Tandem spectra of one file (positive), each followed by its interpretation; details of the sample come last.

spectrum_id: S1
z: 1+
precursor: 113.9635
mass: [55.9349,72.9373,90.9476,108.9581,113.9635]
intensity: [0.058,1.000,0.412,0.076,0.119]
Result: Probably not a sample metabolite as such: iron adduct ion, FeC2H4NO+. RT 1.1 min.

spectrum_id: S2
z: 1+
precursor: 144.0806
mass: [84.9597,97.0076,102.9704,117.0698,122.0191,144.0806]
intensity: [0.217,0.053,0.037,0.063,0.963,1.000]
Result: Ion formula probably C10H10N+. May be an in-source fragment. Some main peaks are unassigned, so the spectrum may be mixed. RT 1.2 min.

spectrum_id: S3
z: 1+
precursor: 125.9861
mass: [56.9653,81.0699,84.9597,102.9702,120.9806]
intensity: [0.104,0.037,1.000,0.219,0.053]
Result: Probably not a sample metabolite as such: calcium adduct ion, CaC3H4NO2+. RT 1.2 min.

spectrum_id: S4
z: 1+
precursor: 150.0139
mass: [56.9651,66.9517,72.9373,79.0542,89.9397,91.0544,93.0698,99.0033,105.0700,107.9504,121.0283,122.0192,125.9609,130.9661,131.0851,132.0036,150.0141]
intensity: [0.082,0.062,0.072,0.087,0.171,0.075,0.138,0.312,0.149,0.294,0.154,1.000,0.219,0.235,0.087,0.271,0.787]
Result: Precursor loses H2O to 132.0036, CO to 122.0192. Formula: undetermined. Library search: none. RT 1.2 min.

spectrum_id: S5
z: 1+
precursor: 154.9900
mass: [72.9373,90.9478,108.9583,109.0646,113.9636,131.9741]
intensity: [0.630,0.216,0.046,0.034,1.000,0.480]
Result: Likely inorganic or metal-containing ion. RT 1.3 min.

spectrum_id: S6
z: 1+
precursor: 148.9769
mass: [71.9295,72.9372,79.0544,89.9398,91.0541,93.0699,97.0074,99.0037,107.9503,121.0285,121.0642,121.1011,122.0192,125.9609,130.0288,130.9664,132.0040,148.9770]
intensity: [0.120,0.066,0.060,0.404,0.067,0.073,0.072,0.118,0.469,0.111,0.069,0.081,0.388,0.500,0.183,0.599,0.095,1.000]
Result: Likely inorganic or metal-containing ion. RT 1.3 min.

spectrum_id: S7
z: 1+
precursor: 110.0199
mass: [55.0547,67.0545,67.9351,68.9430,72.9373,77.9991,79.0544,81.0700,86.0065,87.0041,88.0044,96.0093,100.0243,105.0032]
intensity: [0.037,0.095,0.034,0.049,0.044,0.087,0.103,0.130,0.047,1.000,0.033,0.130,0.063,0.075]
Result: Probably not a sample metabolite as such: magnesium adduct ion, MgC2H4N3O+. A better scan would help confirm this. RT 1.3 min.

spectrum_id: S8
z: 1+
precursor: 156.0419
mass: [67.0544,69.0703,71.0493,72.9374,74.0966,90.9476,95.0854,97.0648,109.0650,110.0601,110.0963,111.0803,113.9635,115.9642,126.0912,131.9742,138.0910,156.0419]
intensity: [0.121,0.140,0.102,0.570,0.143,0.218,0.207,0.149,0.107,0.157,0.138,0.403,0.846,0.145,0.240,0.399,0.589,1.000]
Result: Ion formula probably C8H7NNaO+. This ion alone may not settle the call. Some main peaks are unassigned, so the spectrum may be mixed. RT 1.4 min.

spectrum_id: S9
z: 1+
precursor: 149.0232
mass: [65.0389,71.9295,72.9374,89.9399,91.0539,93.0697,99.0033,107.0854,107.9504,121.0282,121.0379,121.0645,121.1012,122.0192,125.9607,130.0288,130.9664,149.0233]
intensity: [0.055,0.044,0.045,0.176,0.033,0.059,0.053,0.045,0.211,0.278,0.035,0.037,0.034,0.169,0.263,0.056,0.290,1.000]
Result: Likely inorganic or metal-containing ion. RT 1.4 min.

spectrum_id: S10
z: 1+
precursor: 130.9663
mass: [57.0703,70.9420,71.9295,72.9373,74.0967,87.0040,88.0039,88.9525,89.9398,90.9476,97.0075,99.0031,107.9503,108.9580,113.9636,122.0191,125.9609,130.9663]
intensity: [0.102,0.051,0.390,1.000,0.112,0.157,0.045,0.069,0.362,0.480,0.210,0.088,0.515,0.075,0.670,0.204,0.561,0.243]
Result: Likely inorganic or metal-containing ion. RT 1.5 min.

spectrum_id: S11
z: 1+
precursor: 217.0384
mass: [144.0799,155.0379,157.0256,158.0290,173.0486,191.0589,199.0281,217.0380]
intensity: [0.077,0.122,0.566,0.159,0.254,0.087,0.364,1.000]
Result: Precursor loses H2O to 199.0281, CO2 to 173.0486. Ranked ion formulas (unconfirmed): C5H15O5P2+ (score 0.48, explains 69%). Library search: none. RT 1.5 min.

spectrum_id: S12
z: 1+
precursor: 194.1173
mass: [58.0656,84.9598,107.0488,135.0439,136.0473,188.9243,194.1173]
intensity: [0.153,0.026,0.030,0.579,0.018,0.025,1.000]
assignment: ["C3H8N+",null,"C7H7O+","C8H7O2+",null,null,"C11H16NO2+ precursor"]
Result: [M]+ of C11H16NO2; best candidate, uncertain: (4-carboxyphenyl)methyl-trimethylazanium, C[N+](C)(C)Cc1ccc(C(=O)O)cc1. RT 1.6 min.
Ranked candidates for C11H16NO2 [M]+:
- (4-carboxyphenyl)methyl-trimethylazanium, C[N+](C)(C)Cc1ccc(C(=O)O)cc1 (57%)
- (3-carboxyphenyl)methyl-trimethylazanium, C[N+](C)(C)Cc1cccc(C(=O)O)c1 (6%)
- other (37%)

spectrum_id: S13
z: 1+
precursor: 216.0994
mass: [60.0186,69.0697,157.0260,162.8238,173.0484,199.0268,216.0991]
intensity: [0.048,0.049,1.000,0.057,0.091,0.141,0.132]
assignment: [null,"C5H9+","C8H6NaO2+",null,null,null,"C11H15NNaO2+ precursor"]
Result: Ion formula probably C11H15NNaO2+. RT 1.6 min.

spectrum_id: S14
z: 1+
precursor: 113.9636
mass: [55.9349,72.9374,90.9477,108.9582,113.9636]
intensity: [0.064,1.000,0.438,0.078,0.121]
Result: Likely inorganic or metal-containing ion. RT 1.6 min.

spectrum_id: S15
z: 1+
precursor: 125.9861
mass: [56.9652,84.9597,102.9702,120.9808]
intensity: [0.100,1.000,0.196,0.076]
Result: Probably not a sample metabolite as such: calcium adduct ion, CaC3H4NO2+. RT 1.7 min.

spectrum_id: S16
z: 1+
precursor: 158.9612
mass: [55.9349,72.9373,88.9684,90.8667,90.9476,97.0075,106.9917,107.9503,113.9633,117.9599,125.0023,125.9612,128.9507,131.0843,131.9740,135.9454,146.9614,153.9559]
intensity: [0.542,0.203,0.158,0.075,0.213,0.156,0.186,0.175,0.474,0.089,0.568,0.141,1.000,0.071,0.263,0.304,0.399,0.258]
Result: Likely inorganic or metal-containing ion. RT 1.8 min.

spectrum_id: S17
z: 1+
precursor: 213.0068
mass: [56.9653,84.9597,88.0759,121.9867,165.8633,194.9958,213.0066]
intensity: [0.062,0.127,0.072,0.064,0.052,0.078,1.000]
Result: Likely inorganic or metal-containing ion. A better scan would help confirm this. RT 1.8 min.

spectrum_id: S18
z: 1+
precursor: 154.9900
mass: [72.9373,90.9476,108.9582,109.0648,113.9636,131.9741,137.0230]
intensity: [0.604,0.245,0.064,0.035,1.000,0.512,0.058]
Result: Likely inorganic or metal-containing ion. RT 1.8 min.

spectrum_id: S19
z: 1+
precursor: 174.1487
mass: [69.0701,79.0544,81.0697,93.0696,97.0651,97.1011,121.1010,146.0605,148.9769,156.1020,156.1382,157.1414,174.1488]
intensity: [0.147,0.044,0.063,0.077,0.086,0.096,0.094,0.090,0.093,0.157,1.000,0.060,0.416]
assignment: ["C5H9+","C6H7+","C6H9+","C7H9+","C6H9O+","C7H13+","C9H13+",null,null,null,"C9H18NO+",null,"C9H20NO2+ precursor"]
Result: [M+H]+ of C9H19NO2; best candidate, uncertain: 9-aminononanoic acid, NCCCCCCCCC(=O)O. RT 1.8 min.
Ranked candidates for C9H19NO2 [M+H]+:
- 9-aminononanoic acid, NCCCCCCCCC(=O)O (66%)
- other (34%)

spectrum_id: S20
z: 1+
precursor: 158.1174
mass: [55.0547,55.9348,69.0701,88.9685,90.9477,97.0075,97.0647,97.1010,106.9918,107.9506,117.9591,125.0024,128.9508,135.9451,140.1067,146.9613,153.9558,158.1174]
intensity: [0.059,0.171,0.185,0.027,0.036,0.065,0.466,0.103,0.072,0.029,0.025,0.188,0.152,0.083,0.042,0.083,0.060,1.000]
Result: The ion is C8H16NO2+. RT 1.9 min.

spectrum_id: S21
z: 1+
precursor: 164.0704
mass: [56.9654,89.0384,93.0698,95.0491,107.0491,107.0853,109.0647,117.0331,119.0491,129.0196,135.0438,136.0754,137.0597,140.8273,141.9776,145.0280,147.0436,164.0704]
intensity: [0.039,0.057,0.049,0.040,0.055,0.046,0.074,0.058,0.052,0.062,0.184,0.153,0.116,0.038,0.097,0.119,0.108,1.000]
assignment: [null,"C7H5+","C7H9+","C6H7O+","C7H7O+",null,"C7H9O+","C8H5O+","C8H7O+",null,"C8H7O2+","C8H10NO+","C8H9O2+",null,null,null,"C9H7O2+","C9H10NO2+ precursor"]
Result: Likely formula C9H9NO2 ([M+H]+, ion C9H10NO2+). A better scan would help confirm this. RT 1.9 min.
Ranked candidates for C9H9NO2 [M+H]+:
- COC1=CC(=O)C2C1C2(C)C#N (16%)
- 3-amino-2H-chromen-7-ol, NC1=Cc2ccc(O)cc2OC1 (10%)
- 5,6,7,8-tetrahydroquinoline-2,3-dione, O=C1C=C2CCCCC2=NC1=O (3%)
- other (71%)

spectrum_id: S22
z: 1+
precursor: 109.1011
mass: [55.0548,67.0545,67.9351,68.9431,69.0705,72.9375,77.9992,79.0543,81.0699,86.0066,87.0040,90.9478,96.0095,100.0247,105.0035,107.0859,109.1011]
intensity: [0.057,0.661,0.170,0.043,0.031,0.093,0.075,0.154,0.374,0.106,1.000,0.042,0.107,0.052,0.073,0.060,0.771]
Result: The ion is C8H13+. May be an in-source fragment. RT 1.9 min.

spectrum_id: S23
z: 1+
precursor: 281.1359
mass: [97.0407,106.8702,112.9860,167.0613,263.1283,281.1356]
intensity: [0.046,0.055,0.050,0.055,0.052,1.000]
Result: Ion formula probably C13H22NaO5+. This ion alone may not settle the call. RT 2.0 min.

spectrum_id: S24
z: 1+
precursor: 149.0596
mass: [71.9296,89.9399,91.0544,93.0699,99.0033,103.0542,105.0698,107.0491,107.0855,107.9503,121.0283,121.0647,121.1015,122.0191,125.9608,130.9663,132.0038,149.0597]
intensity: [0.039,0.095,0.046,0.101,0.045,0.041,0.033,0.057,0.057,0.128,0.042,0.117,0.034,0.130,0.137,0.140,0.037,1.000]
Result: Ion formula probably C9H9O2+. RT 2.0 min.

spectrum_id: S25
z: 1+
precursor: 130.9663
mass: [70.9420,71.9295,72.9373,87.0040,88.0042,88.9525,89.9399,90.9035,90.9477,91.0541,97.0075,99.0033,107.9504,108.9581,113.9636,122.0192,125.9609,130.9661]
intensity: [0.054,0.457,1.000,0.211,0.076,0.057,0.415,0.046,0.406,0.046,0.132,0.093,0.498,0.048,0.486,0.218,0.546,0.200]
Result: Likely inorganic or metal-containing ion. RT 2.0 min.

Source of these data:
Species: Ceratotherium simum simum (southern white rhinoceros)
Mass spectrometer: Q Exactive
Run details: material: feces; sex: male; health: healthy; extract: methanol-water (1:1); method: C18 reverse phase, positive ESI, Q Exactive
Dataset: SD Zoo - Rhino fecal samples 2019
